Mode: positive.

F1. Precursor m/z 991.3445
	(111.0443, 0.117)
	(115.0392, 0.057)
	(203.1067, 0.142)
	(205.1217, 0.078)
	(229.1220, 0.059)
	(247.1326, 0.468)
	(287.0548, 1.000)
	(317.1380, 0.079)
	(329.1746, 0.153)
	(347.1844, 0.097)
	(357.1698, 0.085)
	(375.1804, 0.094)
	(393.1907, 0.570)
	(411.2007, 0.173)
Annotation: Fragments with one fitting formula: 115.0392 C5H7O3+, 111.0443 C6H7O2+. tR 4.8 min.

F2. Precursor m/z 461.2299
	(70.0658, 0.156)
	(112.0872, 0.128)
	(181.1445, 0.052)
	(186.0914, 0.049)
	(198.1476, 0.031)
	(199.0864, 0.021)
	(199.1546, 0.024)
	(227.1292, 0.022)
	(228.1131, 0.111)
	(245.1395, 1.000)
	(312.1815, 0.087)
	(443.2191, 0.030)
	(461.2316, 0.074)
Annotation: Fragments with one fitting formula: 70.0658 C4H8N+. Commonly read as 70.0658 (proline immonium), though other structures fit. tR 4.9 min.

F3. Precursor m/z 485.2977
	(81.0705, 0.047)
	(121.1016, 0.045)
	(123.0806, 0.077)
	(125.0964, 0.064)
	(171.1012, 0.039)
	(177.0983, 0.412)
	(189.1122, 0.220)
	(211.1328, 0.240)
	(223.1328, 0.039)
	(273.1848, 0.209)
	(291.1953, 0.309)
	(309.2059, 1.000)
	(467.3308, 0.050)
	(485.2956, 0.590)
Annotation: Fragments with one fitting formula: 125.0964 C8H13O+, 123.0806 C8H11O+. Candidate ion formulas, none certain: C23H41N4O7+ 0.08. tR 4.8 min.

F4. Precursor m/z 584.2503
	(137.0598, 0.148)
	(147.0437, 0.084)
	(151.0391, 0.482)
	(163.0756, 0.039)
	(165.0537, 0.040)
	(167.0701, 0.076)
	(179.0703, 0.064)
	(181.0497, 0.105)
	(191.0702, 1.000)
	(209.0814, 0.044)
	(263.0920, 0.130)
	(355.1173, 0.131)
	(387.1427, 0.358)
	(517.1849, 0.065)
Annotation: Candidate ion formulas, none certain: C31H38NO10+ 0.38. tR 5.0 min.

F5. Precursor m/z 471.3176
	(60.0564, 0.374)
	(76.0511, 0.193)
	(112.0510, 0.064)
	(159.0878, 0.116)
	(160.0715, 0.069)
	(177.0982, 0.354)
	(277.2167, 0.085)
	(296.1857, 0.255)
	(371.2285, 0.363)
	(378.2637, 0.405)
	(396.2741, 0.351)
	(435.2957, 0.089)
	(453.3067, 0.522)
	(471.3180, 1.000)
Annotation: Mass differences fit H2O to 453.3067, 2 H2O to 435.2957. Candidate ion formulas, none certain: C23H43N4O6+ 0.67. Top candidate: [M+H]+ of C23H42N4O6. Assuming C23H43N4O6+: fragment formulas: 453.3067 C23H41N4O5+, 435.2957 C23H39N4O4+, 396.2741 C22H38NO5+, 378.2637 C22H36NO4+, 371.2285 C17H31N4O5+, 296.1857 C16H26NO4+, 277.2167 C18H29O2+, 177.0982 C5H13N4O3+, 160.0715 C5H10N3O3+, 159.0878 C5H11N4O2+, 112.0510 C4H6N3O+. tR 5.0 min.

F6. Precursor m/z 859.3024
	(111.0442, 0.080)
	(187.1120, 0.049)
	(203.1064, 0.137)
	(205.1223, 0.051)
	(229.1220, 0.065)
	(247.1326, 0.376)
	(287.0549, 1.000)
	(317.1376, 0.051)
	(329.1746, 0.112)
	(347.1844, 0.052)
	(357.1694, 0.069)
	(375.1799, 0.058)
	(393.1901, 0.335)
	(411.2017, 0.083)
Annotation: Tentative composition C42H51O19+. Confidence 0.65. tR 4.8 min.
Peak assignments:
- 411.2017 C21H31O8+
- 393.1901 C21H29O7+
- 375.1799 C21H27O6+
- 357.1694 C21H25O5+
- 347.1844 C20H27O5+
- 329.1746 C20H25O4+
- 317.1376 C18H21O5+
- 287.0549 C15H11O6+
- 247.1326 C15H19O3+
- 229.1220 C15H17O2+
- 205.1223 C13H17O2+
- 203.1064 C13H15O2+
- 187.1120 C13H15O+
- 111.0442 C6H7O2+

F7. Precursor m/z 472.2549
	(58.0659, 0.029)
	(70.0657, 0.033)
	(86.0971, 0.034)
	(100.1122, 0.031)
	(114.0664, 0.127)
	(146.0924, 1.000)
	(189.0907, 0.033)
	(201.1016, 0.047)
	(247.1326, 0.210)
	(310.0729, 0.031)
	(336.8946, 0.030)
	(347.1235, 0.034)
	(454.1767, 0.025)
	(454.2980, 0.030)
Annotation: Tentative composition C23H38NO9+. This scan alone may not settle the call. tR 4.8 min.

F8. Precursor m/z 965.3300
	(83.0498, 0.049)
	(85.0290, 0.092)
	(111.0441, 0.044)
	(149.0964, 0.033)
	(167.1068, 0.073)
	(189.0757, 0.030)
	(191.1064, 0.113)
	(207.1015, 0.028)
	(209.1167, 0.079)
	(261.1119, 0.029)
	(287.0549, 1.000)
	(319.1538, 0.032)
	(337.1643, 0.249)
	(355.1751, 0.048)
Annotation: Tentative composition C45H57O23+. Confidence 0.79. tR 4.8 min.
Peak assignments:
- 355.1751 C18H27O7+
- 337.1643 C18H25O6+
- 287.0549 C15H11O6+
- 209.1167 C12H17O3+
- 191.1064 C12H15O2+
- 167.1068 C10H15O2+
- 111.0441 C6H7O2+
- 85.0290 C4H5O2+
- 83.0498 C5H7O+

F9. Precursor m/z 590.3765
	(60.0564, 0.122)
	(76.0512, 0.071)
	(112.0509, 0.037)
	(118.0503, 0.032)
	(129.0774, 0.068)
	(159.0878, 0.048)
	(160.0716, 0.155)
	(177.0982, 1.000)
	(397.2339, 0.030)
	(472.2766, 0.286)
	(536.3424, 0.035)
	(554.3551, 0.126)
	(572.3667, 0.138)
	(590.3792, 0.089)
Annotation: Mass differences fit H2O to 572.3667, 2 H2O to 554.3551. tR 4.8 min.

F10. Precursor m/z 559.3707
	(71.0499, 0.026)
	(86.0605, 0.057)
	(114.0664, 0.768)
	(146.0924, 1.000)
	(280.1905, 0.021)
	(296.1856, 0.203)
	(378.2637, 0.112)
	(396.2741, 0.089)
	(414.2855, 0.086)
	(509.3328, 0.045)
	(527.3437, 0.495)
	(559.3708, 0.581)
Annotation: Mass differences fit CH4O to 527.3437. Fragments with one fitting formula: 146.0924 C5H12N3O2+, 86.0605 C4H8NO+. Candidate ion formulas, none certain: C27H51N4O8+ 0.13. tR 5.2 min.

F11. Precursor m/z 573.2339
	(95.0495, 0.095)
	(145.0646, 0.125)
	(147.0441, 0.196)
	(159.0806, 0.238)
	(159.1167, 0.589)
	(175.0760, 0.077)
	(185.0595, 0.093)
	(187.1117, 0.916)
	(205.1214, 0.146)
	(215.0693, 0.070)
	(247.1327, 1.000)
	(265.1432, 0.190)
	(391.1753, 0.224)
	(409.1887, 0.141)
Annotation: Tentative composition C30H37O11+. Confidence 0.63. tR 5.1 min.
Peak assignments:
- 391.1753 C21H27O7+
- 265.1432 C15H21O4+
- 247.1327 C15H19O3+
- 215.0693 C13H11O3+
- 205.1214 C13H17O2+
- 187.1117 C13H15O+
- 185.0595 C12H9O2+
- 175.0760 C11H11O2+
- 159.1167 C12H15+
- 159.0806 C11H11O+
- 147.0441 C9H7O2+
- 145.0646 C10H9O+
- 95.0495 C6H7O+

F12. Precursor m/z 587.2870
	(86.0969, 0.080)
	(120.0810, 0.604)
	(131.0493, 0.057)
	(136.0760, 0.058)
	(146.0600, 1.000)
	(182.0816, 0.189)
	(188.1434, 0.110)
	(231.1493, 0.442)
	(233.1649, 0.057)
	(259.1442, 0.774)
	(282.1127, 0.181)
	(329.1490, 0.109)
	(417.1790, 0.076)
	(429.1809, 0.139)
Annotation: Likely formula C33H38N4O6 ([M+H]+, ion C33H39N4O6+). Confidence 0.84. tR 5.2 min.
Peak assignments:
- 429.1809 C26H25N2O4+
- 329.1490 C18H21N2O4+
- 282.1127 C17H16NO3+
- 259.1442 C15H19N2O2+
- 233.1649 C14H21N2O+
- 231.1493 C14H19N2O+
- 188.1434 C13H18N+
- 182.0816 C9H12NO3+
- 146.0600 C9H8NO+
- 136.0760 C8H10NO+
- 131.0493 C9H7O+
- 120.0810 C8H10N+
- 86.0969 C5H12N+

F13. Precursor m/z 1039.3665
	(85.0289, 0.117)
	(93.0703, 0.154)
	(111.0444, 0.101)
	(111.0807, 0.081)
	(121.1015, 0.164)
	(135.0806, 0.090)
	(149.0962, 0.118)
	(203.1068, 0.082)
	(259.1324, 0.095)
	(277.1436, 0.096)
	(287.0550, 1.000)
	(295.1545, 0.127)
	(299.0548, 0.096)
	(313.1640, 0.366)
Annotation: Fragments with one fitting formula: 149.0962 C10H13O+, 135.0806 C9H11O+, 121.1015 C9H13+, 111.0807 C7H11O+, 111.0444 C6H7O2+, 93.0703 C7H9+, 85.0289 C4H5O2+. tR 5.2 min.

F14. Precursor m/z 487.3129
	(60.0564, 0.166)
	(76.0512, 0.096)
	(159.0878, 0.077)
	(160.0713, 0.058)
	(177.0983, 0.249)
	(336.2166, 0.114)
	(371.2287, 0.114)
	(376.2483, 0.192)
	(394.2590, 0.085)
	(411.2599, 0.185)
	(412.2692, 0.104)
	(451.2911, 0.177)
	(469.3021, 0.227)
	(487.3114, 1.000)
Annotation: Mass differences fit H2O to 469.3021, 2 H2O to 451.2911. Candidate ion formulas, none certain: C23H43N4O7+ 0.23. tR 4.8 min.

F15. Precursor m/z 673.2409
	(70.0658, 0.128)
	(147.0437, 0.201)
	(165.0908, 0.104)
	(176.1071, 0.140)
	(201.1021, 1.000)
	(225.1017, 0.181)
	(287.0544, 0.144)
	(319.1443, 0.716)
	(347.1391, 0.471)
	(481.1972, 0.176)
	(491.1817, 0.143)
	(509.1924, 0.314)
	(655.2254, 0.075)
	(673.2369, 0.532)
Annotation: Tentative composition C36H37N2O11+. Confidence 0.51. tR 4.8 min.
Peak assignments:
- 673.2369 C36H37N2O11+ (precursor)
- 509.1924 C27H29N2O8+
- 491.1817 C27H27N2O7+
- 481.1972 C26H29N2O7+
- 347.1391 C21H19N2O3+
- 319.1443 C20H19N2O2+
- 287.0544 C15H11O6+
- 225.1017 C14H13N2O+
- 201.1021 C12H13N2O+
- 176.1071 C11H14NO+
- 165.0908 C10H13O2+
- 147.0437 C9H7O2+
- 70.0658 C4H8N+

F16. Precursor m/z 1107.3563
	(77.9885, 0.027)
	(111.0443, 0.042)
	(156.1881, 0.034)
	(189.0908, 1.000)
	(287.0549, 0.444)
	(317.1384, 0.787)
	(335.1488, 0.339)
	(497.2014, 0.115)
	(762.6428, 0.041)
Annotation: Tentative composition C51H63O27+. Confidence 0.52. tR 4.9 min.
Peak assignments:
- 497.2014 C24H33O11+
- 335.1488 C18H23O6+
- 317.1384 C18H21O5+
- 287.0549 C15H11O6+
- 189.0908 C12H13O2+
- 111.0443 C6H7O2+

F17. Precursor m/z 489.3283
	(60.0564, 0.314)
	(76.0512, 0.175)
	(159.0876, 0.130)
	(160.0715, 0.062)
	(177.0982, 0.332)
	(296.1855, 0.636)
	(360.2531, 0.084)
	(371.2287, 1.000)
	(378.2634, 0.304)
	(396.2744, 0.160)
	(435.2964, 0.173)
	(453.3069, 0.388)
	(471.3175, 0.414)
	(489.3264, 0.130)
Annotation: Mass differences fit H2O to 471.3175, 2 H2O to 453.3069, 3 H2O to 435.2964. Candidate ion formulas, none certain: C23H45N4O7+ 0.59. Top candidate: [M+H]+ of C23H44N4O7. Assuming C23H45N4O7+: fragments: 471.3175 C23H43N4O6+, 453.3069 C23H41N4O5+, 435.2964 C23H39N4O4+, 396.2744 C22H38NO5+, 378.2634 C22H36NO4+, 371.2287 C17H31N4O5+, 360.2531 C22H34NO3+, 296.1855 C16H26NO4+, 177.0982 C5H13N4O3+, 160.0715 C5H10N3O3+, 159.0876 C5H11N4O2+. tR 5.0 min.

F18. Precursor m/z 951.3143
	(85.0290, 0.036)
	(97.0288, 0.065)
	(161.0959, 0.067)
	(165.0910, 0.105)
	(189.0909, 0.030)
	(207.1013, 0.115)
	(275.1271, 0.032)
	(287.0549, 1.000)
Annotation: Tentative composition C44H55O23+. Confidence 0.79. tR 4.9 min.
Peak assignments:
- 287.0549 C15H11O6+
- 207.1013 C12H15O3+
- 165.0910 C10H13O2+
- 161.0959 C11H13O+
- 97.0288 C5H5O2+

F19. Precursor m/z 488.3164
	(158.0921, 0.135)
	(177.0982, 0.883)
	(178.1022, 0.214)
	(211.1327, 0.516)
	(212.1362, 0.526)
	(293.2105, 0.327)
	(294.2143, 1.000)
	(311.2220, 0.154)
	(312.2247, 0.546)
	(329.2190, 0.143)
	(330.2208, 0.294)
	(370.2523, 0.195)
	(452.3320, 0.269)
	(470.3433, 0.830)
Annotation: Fragments with one fitting formula: 158.0921 C6H12N3O2+. tR 5.0 min.

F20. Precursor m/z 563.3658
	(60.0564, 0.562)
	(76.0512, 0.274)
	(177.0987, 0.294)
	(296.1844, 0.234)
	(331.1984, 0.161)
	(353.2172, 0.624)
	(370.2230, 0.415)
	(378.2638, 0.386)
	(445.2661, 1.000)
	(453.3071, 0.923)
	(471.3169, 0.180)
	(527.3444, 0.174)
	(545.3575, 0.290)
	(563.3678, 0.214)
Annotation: Mass differences fit H2O to 545.3575, 2 H2O to 527.3444. tR 4.9 min.

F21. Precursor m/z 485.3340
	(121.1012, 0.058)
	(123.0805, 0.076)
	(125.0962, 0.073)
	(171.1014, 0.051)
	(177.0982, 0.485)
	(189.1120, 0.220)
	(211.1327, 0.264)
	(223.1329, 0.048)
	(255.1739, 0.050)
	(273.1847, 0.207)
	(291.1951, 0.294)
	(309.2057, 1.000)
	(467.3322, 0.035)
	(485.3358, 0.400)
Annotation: Likely formula C24H44N4O6 ([M+H]+, ion C24H45N4O6+). This scan alone may not settle the call. Confidence 0.83. tR 4.8 min.
Peak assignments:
- 485.3358 C24H45N4O6+ (precursor)
- 309.2057 C18H29O4+
- 291.1951 C18H27O3+
- 255.1739 C18H23O+
- 223.1329 C13H19O3+
- 211.1327 C12H19O3+
- 189.1120 C9H17O4+
- 177.0982 C5H13N4O3+
- 171.1014 C9H15O3+
- 125.0962 C8H13O+
- 123.0805 C8H11O+
- 121.1012 C9H13+

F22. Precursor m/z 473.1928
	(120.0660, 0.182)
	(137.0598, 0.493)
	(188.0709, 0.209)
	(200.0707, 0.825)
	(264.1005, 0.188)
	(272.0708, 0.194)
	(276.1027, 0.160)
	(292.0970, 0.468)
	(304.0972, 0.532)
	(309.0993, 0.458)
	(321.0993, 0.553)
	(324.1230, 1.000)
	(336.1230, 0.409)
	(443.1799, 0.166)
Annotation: Fragments with one fitting formula: 120.0660 C4H10NO3+. tR 4.7 min.

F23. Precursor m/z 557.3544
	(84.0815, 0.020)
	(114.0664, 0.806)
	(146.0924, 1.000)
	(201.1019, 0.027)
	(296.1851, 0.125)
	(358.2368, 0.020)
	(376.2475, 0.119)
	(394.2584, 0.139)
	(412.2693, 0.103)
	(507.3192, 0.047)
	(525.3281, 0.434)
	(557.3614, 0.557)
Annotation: Mass differences fit CH4O to 525.3281. Fragments with one fitting formula: 146.0924 C5H12N3O2+. Candidate ion formulas, none certain: C27H49N4O8+ 0.18. tR 5.0 min.

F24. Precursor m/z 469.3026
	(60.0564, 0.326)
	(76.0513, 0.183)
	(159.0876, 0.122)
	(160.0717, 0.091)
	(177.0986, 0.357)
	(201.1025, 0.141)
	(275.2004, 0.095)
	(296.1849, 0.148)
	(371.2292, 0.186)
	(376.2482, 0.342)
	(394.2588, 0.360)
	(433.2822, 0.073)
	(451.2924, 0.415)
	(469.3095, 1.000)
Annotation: Mass differences fit H2O to 451.2924, 2 H2O to 433.2822. Candidate ion formulas, none certain: C23H41N4O6+ 0.46. tR 4.7 min.

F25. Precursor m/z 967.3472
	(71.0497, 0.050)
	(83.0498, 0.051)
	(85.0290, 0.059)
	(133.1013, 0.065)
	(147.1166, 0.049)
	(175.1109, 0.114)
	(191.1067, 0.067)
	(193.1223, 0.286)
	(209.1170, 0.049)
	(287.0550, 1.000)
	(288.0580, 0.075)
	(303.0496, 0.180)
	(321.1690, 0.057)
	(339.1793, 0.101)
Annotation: Fragments with one fitting formula: 133.1013 C10H13+, 85.0290 C4H5O2+, 83.0498 C5H7O+, 71.0497 C4H7O+. tR 4.8 min.

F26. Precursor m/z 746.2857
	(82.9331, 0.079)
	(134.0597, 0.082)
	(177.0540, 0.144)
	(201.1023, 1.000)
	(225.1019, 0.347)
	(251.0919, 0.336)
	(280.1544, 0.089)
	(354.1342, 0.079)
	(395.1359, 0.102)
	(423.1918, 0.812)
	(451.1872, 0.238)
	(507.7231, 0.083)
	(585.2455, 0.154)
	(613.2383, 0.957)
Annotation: Ion formula C33H48NO18+; adduct and structure open. This scan alone may not settle the call. tR 4.7 min.

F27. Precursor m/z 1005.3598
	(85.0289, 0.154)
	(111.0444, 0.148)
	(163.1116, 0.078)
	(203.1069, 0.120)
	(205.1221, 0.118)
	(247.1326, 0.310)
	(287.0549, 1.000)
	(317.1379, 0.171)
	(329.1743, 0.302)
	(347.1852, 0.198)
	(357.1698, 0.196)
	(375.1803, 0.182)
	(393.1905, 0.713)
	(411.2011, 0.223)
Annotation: Tentative composition C44H62NO25+. The selected precursor is its M+1 isotope peak. Confidence 0.63. tR 4.7 min.

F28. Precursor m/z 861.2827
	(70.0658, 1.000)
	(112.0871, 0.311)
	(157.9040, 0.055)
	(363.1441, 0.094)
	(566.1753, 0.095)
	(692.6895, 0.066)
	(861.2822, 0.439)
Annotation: Fragments with one fitting formula: 112.0871 C5H10N3+, 70.0658 C4H8N+. Commonly read as 70.0658 (proline immonium), though other structures fit. tR 4.7 min.

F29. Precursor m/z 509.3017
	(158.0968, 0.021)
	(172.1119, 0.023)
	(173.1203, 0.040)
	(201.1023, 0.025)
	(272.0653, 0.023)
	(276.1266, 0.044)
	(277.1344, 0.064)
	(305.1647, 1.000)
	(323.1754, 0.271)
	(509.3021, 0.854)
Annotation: Candidate ion formulas, none certain: C30H41N2O5+ 0.37. tR 5.0 min.

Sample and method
Sample origin: Indigofera suffruticosa
Acquired on: Orbitrap Fusion
This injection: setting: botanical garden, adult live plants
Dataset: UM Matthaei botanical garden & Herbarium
